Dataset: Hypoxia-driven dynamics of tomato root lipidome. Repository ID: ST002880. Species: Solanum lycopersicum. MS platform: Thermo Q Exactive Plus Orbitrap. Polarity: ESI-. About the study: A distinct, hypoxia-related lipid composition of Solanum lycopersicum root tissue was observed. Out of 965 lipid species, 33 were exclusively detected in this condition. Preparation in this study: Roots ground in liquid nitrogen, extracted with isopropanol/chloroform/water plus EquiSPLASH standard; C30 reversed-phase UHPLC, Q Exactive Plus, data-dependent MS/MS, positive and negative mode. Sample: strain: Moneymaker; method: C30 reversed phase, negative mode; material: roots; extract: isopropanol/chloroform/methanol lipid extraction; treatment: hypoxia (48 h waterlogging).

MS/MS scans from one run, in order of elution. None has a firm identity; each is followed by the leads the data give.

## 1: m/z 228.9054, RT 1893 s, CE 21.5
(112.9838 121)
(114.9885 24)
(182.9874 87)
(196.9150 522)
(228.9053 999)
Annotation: Likely inorganic or metal-containing ion. (p = 0.80)

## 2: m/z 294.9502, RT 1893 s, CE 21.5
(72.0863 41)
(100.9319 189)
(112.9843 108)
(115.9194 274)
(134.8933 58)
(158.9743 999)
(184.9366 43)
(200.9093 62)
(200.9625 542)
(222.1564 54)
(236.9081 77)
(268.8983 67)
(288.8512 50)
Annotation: Likely inorganic or metal-containing ion. (p = 0.80)

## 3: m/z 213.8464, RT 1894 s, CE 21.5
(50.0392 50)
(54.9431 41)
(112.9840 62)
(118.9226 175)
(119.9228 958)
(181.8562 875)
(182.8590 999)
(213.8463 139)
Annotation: Likely inorganic or metal-containing ion. (p = 0.80) The spectrum may be mixed.

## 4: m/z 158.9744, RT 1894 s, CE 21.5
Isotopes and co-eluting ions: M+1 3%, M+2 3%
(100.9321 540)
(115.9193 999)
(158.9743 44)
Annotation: Likely inorganic or metal-containing ion. (p = 0.80)

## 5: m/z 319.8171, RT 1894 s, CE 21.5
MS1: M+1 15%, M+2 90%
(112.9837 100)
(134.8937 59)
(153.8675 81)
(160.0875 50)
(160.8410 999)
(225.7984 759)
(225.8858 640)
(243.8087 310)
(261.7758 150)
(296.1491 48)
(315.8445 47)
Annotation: Likely inorganic or metal-containing ion. (p = 0.80)

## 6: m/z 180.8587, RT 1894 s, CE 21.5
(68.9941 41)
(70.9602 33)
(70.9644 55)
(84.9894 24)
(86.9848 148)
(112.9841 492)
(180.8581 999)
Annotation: Likely inorganic or metal-containing ion. (p = 0.80) The spectrum may be mixed.

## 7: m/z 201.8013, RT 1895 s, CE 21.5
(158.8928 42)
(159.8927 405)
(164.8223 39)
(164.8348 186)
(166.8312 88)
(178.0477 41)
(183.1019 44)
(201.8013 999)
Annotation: Likely inorganic or metal-containing ion. (p = 0.80) The spectrum may be mixed.

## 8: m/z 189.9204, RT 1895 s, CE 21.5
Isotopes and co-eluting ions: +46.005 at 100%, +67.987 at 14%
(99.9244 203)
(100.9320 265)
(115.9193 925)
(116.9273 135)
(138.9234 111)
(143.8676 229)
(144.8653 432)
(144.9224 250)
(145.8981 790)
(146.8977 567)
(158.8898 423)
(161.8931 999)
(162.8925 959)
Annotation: Likely inorganic or metal-containing ion. (p = 0.80)

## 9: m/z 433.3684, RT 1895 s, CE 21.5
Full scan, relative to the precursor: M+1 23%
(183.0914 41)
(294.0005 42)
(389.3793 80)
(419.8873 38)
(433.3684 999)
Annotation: Ion formula probably C28H49O3-.

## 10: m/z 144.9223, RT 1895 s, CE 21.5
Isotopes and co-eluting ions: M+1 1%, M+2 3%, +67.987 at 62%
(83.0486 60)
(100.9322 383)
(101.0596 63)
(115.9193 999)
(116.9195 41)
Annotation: Likely inorganic or metal-containing ion. (p = 0.80)

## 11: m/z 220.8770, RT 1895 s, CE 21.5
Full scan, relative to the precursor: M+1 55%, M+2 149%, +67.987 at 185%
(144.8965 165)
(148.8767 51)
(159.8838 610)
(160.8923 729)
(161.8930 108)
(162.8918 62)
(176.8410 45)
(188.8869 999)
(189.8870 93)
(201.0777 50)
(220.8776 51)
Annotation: Likely inorganic or metal-containing ion. (p = 0.80)

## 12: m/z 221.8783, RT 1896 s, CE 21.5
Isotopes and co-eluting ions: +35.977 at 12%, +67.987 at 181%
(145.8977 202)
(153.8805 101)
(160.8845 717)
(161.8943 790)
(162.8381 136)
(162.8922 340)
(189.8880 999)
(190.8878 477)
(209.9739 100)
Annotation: Likely inorganic or metal-containing ion. (p = 0.80)

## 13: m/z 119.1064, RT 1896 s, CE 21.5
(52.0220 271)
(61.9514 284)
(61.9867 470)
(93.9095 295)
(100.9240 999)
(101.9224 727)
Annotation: Likely inorganic or metal-containing ion. A better scan would help confirm this. (p = 0.78) The spectrum may be mixed.

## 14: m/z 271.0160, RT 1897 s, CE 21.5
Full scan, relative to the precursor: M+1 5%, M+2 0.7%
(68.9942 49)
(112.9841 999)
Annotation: Likely inorganic or metal-containing ion. (p = 0.80)

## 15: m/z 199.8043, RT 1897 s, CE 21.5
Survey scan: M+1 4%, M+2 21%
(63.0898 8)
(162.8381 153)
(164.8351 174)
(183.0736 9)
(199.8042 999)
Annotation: Likely inorganic or metal-containing ion. A better scan would help confirm this. (p = 0.78)
